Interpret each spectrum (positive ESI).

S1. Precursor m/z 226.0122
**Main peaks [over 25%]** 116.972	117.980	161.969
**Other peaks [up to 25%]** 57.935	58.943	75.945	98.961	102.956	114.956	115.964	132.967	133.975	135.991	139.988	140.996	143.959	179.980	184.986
Likely inorganic or metal-containing ion. RT = 7.3 min

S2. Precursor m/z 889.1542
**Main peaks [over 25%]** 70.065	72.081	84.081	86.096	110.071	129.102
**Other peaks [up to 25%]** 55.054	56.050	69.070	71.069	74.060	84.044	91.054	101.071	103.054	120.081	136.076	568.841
Low-mass fragments fit 136.076 C8H10NO+, 110.071 C5H8N3+, 91.054 C7H7+, 86.096 C5H12N+, 84.081 C5H10N+, 84.044 C4H6NO+, 74.060 C3H8NO+, 72.081 C4H10N+, 70.065 C4H8N+, 56.050 C3H6N+, 55.054 C4H7+. Formula: undetermined. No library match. RT = 5.7 min

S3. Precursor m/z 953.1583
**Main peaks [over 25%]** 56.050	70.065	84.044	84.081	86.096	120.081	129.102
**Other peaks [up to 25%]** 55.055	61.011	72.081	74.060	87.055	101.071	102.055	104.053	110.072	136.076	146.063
Low-mass fragments fit 136.076 C8H10NO+, 102.055 C4H8NO2+, 101.071 C4H9N2O+, 87.055 C3H7N2O+, 86.096 C5H12N+, 84.081 C5H10N+, 84.044 C4H6NO+, 74.060 C3H8NO+, 72.081 C4H10N+, 70.065 C4H8N+, 56.050 C3H6N+, 55.055 C4H7+. Formula: undetermined. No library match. RT = 6.3 min

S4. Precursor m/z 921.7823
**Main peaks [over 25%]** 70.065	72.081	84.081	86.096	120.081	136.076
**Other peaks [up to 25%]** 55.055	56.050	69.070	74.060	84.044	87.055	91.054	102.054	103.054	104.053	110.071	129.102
Low-mass fragments fit 136.076 C8H10NO+, 110.071 C5H8N3+, 103.054 C8H7+, 102.054 C4H8NO2+, 91.054 C7H7+, 87.055 C3H7N2O+, 86.096 C5H12N+, 84.081 C5H10N+, 84.044 C4H6NO+, 74.060 C3H8NO+, 72.081 C4H10N+, 70.065 C4H8N+, 69.070 C5H9+, 56.050 C3H6N+, 55.055 C4H7+. Formula: undetermined. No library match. RT = 5.6 min

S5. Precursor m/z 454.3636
**Main peaks [over 25%]** 84.044 [C4H6NO+]	129.066 [C5H9N2O2+]	130.050 [C5H8NO3+]	147.076 [C5H11N2O3+]	313.273 [C19H37O3+]
**Other peaks [up to 25%]** 57.070 [C4H9+]	62.060 [C2H8NO+]	67.054 [C5H7+]	71.086 [C5H11+]	81.070 [C6H9+]	83.060 [C4H7N2+]	109.101 [C8H13+]	126.016	145.956	154.879	250.971	263.237 [C18H31O+]	409.307 [C23H41N2O4+]
Likely formula C25H44N2O4 ([M+NH4]+, ion C25H48N3O4+). Class: Carboxylic acids and derivatives. RT = 7.7 min

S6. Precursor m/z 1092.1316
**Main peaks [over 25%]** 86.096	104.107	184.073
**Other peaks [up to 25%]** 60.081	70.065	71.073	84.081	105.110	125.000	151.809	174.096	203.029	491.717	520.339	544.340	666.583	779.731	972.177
Low-mass fragments fit 104.107 C5H14NO+, 86.096 C5H12N+, 84.081 C5H10N+, 70.065 C4H8N+, 60.081 C3H10N+. Formula: undetermined. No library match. RT = 7.4 min

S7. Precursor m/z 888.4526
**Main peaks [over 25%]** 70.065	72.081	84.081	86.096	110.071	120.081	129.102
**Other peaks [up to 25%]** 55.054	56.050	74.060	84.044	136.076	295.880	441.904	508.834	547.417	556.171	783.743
Low-mass fragments fit 136.076 C8H10NO+, 110.071 C5H8N3+, 86.096 C5H12N+, 84.081 C5H10N+, 84.044 C4H6NO+, 74.060 C3H8NO+, 72.081 C4H10N+, 70.065 C4H8N+, 56.050 C3H6N+, 55.054 C4H7+. Formula: undetermined. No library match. RT = 6.2 min

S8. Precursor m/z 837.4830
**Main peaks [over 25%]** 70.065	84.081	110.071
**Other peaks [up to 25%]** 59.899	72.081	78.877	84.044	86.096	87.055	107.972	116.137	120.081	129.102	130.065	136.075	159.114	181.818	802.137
Low-mass fragments fit 136.075 C8H10NO+, 130.065 C9H8N+, 110.071 C5H8N3+, 87.055 C3H7N2O+, 86.096 C5H12N+, 84.081 C5H10N+, 84.044 C4H6NO+, 72.081 C4H10N+, 70.065 C4H8N+. Formula: undetermined. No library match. RT = 6.7 min

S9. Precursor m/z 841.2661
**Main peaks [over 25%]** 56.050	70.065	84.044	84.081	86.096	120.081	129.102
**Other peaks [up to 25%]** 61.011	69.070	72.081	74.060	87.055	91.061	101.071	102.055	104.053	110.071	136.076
Low-mass fragments fit 136.076 C8H10NO+, 110.071 C5H8N3+, 102.055 C4H8NO2+, 101.071 C4H9N2O+, 87.055 C3H7N2O+, 86.096 C5H12N+, 84.081 C5H10N+, 84.044 C4H6NO+, 74.060 C3H8NO+, 72.081 C4H10N+, 70.065 C4H8N+, 69.070 C5H9+, 56.050 C3H6N+. Formula: undetermined. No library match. RT = 6.1 min

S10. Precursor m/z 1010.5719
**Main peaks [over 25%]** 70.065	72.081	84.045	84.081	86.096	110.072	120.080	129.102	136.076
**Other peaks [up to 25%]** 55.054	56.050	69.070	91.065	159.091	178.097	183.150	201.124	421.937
Low-mass fragments fit 159.091 C10H11N2+, 136.076 C8H10NO+, 86.096 C5H12N+, 84.081 C5H10N+, 84.045 C4H6NO+, 72.081 C4H10N+, 70.065 C4H8N+, 69.070 C5H9+, 56.050 C3H6N+, 55.054 C4H7+. Formula: undetermined. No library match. RT = 5.7 min

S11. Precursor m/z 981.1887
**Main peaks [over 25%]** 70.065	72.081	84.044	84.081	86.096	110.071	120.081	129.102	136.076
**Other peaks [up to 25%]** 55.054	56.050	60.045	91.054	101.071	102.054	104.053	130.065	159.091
Low-mass fragments fit 159.091 C10H11N2+, 136.076 C8H10NO+, 130.065 C9H8N+, 110.071 C5H8N3+, 102.054 C4H8NO2+, 101.071 C4H9N2O+, 91.054 C7H7+, 86.096 C5H12N+, 84.081 C5H10N+, 84.044 C4H6NO+, 72.081 C4H10N+, 70.065 C4H8N+, 60.045 C2H6NO+, 56.050 C3H6N+, 55.054 C4H7+. Formula: undetermined. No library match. RT = 5.7 min

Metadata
Source: Mus musculus
Acquired on: Q Exactive
Sample: material: liver; genotype: wild type; extract: 70% methanol
Data set: BAAT knockout mouse metabolome
Repository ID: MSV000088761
